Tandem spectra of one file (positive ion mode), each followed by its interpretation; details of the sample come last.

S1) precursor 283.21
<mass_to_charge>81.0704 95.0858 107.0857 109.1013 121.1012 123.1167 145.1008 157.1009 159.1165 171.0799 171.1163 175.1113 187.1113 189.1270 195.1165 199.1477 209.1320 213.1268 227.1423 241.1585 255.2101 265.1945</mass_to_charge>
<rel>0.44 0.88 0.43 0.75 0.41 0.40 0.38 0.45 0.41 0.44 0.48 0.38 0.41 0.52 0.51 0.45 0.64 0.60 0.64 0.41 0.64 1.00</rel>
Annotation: By mass alone: 123.1167 C9H15+, 109.1013 C8H13+, 107.0857 C8H11+, 95.0858 C7H11+. Formula: undetermined. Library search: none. Elutes at 3064 s.

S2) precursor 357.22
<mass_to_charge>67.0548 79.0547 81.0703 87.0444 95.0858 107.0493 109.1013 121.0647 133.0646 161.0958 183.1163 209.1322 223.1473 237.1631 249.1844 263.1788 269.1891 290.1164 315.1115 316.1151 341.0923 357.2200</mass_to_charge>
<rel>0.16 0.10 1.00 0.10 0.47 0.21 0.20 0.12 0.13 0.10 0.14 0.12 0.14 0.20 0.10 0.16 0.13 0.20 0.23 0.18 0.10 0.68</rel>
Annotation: By mass alone: 121.0647 C8H9O+, 109.1013 C8H13+, 107.0493 C7H7O+, 95.0858 C7H11+, 87.0444 C4H7O2+. Formula: undetermined. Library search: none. Elutes at 3061 s.

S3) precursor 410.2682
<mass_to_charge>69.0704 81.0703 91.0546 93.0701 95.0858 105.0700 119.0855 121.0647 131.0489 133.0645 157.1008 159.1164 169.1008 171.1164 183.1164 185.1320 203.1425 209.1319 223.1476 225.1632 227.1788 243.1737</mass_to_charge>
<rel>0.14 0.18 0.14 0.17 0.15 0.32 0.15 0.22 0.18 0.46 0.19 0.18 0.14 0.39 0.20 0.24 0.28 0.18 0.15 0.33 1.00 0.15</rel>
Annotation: By mass alone: 171.1164 C13H15+, 169.1008 C13H13+, 159.1164 C12H15+, 157.1008 C12H13+, 121.0647 C8H9O+, 119.0855 C9H11+, 105.0700 C8H9+, 95.0858 C7H11+, 93.0701 C7H9+, 91.0546 C7H7+. Formula: undetermined. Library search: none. Elutes at 3063 s.

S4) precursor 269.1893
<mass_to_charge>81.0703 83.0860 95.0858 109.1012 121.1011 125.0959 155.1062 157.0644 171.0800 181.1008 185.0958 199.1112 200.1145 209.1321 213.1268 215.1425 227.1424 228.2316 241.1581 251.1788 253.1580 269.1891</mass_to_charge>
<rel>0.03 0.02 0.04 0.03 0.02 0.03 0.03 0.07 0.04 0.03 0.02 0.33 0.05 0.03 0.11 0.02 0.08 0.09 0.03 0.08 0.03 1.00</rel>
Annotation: By mass alone: 125.0959 C8H13O+, 109.1012 C8H13+, 95.0858 C7H11+. Formula: undetermined. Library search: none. Elutes at 3061 s.

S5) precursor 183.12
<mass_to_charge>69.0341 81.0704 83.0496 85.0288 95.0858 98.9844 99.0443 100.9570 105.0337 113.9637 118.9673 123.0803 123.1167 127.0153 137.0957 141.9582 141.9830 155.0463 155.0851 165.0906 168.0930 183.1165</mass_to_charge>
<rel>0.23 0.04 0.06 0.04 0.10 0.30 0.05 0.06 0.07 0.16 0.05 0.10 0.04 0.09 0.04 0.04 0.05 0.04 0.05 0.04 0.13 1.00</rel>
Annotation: By mass alone: 123.1167 C9H15+, 95.0858 C7H11+. Formula: undetermined. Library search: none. Elutes at 3064 s.

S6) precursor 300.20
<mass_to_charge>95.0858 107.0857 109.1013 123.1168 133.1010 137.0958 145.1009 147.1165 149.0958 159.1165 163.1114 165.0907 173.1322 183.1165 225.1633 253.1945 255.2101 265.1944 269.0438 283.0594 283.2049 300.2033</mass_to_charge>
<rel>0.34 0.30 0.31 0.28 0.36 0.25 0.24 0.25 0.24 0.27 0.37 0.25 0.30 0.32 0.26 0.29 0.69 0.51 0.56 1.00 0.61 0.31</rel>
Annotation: Reads as calcium adduct ion (CaC16H31NNa+). Estimated probability 0.52. Elutes at 3064 s.

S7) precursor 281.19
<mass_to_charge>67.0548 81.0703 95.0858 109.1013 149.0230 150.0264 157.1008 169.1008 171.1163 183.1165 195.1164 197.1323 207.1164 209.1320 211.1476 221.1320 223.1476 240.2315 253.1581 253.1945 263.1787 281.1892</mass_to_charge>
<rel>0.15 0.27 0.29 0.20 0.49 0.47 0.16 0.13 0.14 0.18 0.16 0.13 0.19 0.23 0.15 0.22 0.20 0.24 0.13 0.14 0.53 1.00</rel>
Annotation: By mass alone: 171.1163 C13H15+, 169.1008 C13H13+, 157.1008 C12H13+, 109.1013 C8H13+, 95.0858 C7H11+. Formula: undetermined. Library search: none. Elutes at 3061 s.

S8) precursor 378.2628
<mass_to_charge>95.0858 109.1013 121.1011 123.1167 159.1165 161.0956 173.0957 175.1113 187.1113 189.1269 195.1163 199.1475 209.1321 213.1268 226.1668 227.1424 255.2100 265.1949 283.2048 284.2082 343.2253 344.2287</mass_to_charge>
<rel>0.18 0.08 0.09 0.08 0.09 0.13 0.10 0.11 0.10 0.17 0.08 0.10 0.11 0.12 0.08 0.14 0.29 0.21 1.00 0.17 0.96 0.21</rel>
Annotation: By mass alone: 161.0956 C11H13O+, 159.1165 C12H15+, 123.1167 C9H15+, 109.1013 C8H13+, 95.0858 C7H11+. Formula: undetermined. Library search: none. Elutes at 3063 s.

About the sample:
Organism: Aspergillus wentii
MS platform: Q Exactive
Dataset: FAC-MS A terreus
